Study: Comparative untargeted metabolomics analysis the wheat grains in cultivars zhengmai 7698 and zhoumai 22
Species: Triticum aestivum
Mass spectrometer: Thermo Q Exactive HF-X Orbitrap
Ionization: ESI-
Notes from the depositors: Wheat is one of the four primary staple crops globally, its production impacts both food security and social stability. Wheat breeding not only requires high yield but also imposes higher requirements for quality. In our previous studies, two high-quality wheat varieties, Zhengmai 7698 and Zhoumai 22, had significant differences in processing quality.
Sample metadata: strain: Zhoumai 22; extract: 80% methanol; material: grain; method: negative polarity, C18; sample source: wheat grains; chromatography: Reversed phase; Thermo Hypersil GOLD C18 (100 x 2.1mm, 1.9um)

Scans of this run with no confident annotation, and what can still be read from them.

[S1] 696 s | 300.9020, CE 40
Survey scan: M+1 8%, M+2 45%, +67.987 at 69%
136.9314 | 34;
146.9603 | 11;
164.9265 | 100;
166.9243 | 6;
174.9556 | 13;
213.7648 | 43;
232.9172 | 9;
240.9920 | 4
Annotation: Likely inorganic or metal-containing ion. Confidence 0.80.

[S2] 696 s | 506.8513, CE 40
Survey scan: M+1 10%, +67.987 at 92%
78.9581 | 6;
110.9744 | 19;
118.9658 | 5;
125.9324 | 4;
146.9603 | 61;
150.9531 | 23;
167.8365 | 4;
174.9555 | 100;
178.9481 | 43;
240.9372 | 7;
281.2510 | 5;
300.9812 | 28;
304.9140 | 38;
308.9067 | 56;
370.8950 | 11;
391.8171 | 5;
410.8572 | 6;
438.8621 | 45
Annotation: Likely inorganic or metal-containing ion. Confidence 0.80.

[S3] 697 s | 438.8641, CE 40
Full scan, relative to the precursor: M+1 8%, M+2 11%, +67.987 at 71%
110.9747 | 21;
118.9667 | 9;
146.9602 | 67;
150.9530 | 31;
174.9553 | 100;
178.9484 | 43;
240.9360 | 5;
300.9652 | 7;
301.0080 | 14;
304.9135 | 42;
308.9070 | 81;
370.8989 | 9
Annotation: Likely inorganic or metal-containing ion. Confidence 0.80.

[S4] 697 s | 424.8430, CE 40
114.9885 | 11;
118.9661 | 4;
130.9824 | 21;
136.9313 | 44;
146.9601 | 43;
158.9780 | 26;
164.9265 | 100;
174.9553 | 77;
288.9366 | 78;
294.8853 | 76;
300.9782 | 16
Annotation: Likely inorganic or metal-containing ion. Confidence 0.80. The spectrum may be mixed.

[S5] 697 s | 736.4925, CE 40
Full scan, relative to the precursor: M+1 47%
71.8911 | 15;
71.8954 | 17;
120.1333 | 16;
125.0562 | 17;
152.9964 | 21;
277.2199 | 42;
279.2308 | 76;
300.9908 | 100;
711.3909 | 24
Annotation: C41H71NO8P-; most likely C41H72NO8P as [M-H]-. No structure assigned.

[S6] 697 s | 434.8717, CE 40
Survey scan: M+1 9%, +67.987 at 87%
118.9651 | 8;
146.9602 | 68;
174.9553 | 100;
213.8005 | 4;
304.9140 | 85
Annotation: Likely inorganic or metal-containing ion. Confidence 0.80.

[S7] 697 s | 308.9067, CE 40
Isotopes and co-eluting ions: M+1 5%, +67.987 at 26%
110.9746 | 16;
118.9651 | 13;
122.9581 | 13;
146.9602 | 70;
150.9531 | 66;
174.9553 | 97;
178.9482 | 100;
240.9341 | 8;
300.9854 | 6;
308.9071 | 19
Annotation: Likely inorganic or metal-containing ion. Confidence 0.80.

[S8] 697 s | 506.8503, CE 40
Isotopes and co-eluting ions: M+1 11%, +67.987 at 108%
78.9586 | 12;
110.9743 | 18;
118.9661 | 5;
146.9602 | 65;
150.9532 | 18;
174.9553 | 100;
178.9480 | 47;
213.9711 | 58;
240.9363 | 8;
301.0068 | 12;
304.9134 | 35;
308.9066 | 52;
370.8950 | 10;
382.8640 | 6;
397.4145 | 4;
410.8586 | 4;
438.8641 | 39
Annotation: Likely inorganic or metal-containing ion. Confidence 0.80.

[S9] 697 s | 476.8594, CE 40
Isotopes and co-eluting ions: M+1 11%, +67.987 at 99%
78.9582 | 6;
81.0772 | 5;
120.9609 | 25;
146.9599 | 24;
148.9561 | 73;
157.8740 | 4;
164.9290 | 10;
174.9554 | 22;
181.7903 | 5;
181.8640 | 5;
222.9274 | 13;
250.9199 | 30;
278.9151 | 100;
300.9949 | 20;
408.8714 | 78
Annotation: Likely inorganic or metal-containing ion. Confidence 0.80.

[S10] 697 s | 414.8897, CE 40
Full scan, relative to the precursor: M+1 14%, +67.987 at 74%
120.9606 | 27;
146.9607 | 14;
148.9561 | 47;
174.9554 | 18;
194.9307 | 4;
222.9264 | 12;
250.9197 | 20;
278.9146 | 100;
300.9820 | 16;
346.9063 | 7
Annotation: Likely inorganic or metal-containing ion. Confidence 0.80.

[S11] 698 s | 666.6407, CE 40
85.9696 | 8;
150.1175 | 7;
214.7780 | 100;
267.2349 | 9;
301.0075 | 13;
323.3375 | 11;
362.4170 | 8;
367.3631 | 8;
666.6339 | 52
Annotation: Tentative composition C42H84NO4-. Some main peaks are unassigned, so the spectrum may be mixed. The spectrum may be mixed.

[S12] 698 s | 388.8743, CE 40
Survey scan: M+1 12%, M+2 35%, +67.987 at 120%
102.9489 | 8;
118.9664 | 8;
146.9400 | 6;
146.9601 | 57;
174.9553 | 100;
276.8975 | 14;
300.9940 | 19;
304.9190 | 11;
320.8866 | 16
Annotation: Likely inorganic or metal-containing ion. Confidence 0.80.

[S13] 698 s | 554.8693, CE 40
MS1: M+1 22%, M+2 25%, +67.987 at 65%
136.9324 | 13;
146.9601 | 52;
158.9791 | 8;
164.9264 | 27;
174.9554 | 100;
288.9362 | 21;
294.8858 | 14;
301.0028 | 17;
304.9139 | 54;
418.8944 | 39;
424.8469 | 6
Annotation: Likely inorganic or metal-containing ion. Confidence 0.80.

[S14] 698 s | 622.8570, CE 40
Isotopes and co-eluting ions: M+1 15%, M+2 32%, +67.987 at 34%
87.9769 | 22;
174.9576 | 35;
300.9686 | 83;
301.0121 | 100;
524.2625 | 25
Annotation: Likely inorganic or metal-containing ion. A better scan would help confirm this. Confidence 0.78.

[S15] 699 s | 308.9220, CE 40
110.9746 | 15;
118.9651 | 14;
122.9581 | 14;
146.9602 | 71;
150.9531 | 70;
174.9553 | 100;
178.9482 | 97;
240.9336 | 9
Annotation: Likely inorganic or metal-containing ion. Confidence 0.80. The spectrum may be mixed.

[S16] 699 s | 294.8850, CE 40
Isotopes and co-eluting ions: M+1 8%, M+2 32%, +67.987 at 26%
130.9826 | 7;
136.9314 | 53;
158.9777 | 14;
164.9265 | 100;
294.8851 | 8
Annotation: Likely inorganic or metal-containing ion. Confidence 0.80.

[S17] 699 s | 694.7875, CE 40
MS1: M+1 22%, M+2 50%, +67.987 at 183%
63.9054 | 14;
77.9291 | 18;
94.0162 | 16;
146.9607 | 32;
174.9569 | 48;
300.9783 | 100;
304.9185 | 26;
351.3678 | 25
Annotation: Likely inorganic or metal-containing ion. Confidence 0.80.

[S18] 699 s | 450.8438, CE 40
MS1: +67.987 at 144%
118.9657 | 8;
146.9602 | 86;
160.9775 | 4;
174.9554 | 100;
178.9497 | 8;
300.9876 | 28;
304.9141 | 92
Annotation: Likely inorganic or metal-containing ion. Confidence 0.80.

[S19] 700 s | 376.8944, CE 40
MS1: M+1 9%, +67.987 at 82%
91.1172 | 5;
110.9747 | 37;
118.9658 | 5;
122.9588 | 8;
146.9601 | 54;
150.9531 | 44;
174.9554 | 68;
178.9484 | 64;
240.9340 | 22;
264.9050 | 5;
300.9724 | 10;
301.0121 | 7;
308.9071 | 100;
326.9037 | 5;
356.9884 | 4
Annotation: Likely inorganic or metal-containing ion. Confidence 0.80.

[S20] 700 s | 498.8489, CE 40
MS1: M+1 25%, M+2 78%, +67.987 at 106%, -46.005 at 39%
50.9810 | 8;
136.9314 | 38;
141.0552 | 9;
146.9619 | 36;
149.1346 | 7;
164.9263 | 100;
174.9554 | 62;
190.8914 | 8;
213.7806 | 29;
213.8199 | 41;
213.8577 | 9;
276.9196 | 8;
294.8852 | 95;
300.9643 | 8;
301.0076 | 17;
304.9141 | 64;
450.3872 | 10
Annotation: Likely inorganic or metal-containing ion. Confidence 0.80.

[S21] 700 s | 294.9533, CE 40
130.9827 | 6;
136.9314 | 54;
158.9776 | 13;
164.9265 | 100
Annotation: Likely inorganic or metal-containing ion. Confidence 0.80. The spectrum may be mixed.

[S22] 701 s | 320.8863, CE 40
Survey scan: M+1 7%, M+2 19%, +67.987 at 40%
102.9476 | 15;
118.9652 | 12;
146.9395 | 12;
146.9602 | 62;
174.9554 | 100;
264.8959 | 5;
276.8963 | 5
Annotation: Likely inorganic or metal-containing ion. Confidence 0.80.

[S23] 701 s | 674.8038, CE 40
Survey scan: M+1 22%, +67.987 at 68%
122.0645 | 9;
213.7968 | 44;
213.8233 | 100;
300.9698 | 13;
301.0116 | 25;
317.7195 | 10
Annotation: Likely inorganic or metal-containing ion. Confidence 0.65.

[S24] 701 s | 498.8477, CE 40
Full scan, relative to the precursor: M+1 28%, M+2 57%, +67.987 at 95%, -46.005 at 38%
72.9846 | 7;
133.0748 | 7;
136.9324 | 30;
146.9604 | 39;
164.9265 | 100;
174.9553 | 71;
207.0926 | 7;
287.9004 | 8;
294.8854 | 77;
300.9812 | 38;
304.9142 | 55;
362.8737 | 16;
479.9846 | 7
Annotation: Likely inorganic or metal-containing ion. Confidence 0.80.

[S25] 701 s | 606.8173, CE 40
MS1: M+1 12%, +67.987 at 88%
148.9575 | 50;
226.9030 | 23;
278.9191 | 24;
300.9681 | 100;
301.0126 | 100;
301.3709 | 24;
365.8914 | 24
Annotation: Likely inorganic or metal-containing ion. A better scan would help confirm this. Confidence 0.78.
